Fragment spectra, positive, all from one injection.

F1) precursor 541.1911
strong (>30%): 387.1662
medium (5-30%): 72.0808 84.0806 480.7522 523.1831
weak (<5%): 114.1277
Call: Fragments with one fitting formula: 84.0806 C5H10N+, 72.0808 C4H10N+. RT = 4.5 min

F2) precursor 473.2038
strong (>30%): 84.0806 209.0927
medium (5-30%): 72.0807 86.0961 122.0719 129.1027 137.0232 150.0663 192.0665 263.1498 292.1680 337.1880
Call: Fragments with one fitting formula: 129.1027 C6H13N2O+, 86.0961 C5H12N+, 84.0806 C5H10N+, 72.0807 C4H10N+. Often a marker: 84.0806 (lysine or pipecolate immonium); isomers are possible. RT = 4.5 min

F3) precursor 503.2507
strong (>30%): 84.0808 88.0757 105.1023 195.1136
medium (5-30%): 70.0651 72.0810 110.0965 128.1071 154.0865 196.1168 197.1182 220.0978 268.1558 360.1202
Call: Best ion formula, uncertain: C25H35N4O7+. This scan alone may not settle the call. Confidence 0.62. RT = 4.6 min.
Candidates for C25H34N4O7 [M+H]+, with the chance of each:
  0.07 NCCCCCNC(=O)C(CCCCNC(=O)c1cccc(O)c1O)NC(=O)c1cccc(O)c1O (in silico)
  0.04 CNCCCCNC(=O)C(CCCCNC(=O)c1cccc(O)c1O)NC(=O)c1cccc(O)c1O (in silico)
  0.89 none of these
Peaks:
  m/z 220.0978 C12H14NO3+
  m/z 197.1182 C11H17O3+
  m/z 195.1136 C10H15N2O2+
  m/z 154.0865 C8H12NO2+
  m/z 128.1071 C7H14NO+
  m/z 110.0965 C7H12N+
  m/z 105.1023 C4H13N2O+
  m/z 88.0757 C4H10NO+
  m/z 84.0808 C5H10N+
  m/z 72.0810 C4H10N+
  m/z 70.0651 C4H8N+

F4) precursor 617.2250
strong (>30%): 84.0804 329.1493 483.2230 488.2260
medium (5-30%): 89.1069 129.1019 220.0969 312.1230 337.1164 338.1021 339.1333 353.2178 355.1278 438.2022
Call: Fragments with one fitting formula: 129.1019 C6H13N2O+, 89.1069 C4H13N2+, 84.0804 C5H10N+. Often a marker: 84.0804 (lysine or pipecolate immonium); isomers are possible. RT = 4.6 min

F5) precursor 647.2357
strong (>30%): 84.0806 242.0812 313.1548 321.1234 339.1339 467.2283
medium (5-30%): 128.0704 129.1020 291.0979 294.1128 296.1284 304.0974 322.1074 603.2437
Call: Neutral losses: CO2 to 603.2437. Fragments with one fitting formula: 129.1020 C6H13N2O+, 128.0704 C6H10NO2+, 84.0806 C5H10N+. Often a marker: 84.0806 (lysine or pipecolate immonium); isomers are possible. Formula candidates: C33H35N4O10+ (score 0.13, explains 100%). RT = 4.6 min

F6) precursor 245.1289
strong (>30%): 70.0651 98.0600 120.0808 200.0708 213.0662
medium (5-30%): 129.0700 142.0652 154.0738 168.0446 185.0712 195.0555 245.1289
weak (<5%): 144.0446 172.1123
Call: [M+H]+ of C14H16N2O2; probably cyclo(L-Phe-D-Pro), O=C1NC(Cc2ccccc2)C(=O)N2CCCC12 or a near isomer. Class: Carboxylic acids and derivatives. Confidence 0.77. RT = 4.7 min.
Candidates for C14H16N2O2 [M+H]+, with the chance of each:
  0.77 cyclo(L-Phe-D-Pro), O=C1NC(Cc2ccccc2)C(=O)N2CCCC12
  0.04 O=C1NC(=O)N2CCCC2C1Cc1ccccc1
  0.19 none of these
Peaks:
  m/z 245.1289 C14H17N2O2+ (precursor)
  m/z 200.0708 C12H10NO2+
  m/z 185.0712 C11H9N2O+
  m/z 172.1123 C12H14N+
  m/z 168.0446 C11H6NO+
  m/z 154.0738 C7H10N2O2+•
  m/z 144.0446 C9H6NO+
  m/z 142.0652 C10H8N+
  m/z 129.0700 C10H9+
  m/z 120.0808 C8H10N+
  m/z 98.0600 C5H8NO+
  m/z 70.0651 C4H8N+

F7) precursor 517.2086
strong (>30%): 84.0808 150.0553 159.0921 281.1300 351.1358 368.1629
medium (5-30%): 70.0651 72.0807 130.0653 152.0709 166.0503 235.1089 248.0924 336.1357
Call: Fragments with one fitting formula: 159.0921 C10H11N2+, 152.0709 C8H10NO2+, 130.0653 C9H8N+, 84.0808 C5H10N+, 72.0807 C4H10N+, 70.0651 C4H8N+. Often a marker: 159.0921 (tryptophan immonium), 130.0653 (indole methylene), 84.0808 (lysine or pipecolate immonium); isomers are possible. RT = 4.7 min

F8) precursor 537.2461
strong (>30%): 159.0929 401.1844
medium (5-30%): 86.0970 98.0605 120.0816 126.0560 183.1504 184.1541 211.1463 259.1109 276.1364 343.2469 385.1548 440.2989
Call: Fragments with one fitting formula: 98.0605 C5H8NO+, 86.0970 C5H12N+. RT = 4.7 min

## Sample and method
Organism or sample type: Burkholderia
Instrument: Orbitrap ID-X
Study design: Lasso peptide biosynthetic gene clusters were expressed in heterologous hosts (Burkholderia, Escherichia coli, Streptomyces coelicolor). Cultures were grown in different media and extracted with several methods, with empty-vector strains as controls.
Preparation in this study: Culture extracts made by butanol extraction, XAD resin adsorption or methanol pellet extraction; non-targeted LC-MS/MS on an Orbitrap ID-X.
Medium: M9
Method: Orbitrap ID-X LC-MS/MS
Extract: butanol
Data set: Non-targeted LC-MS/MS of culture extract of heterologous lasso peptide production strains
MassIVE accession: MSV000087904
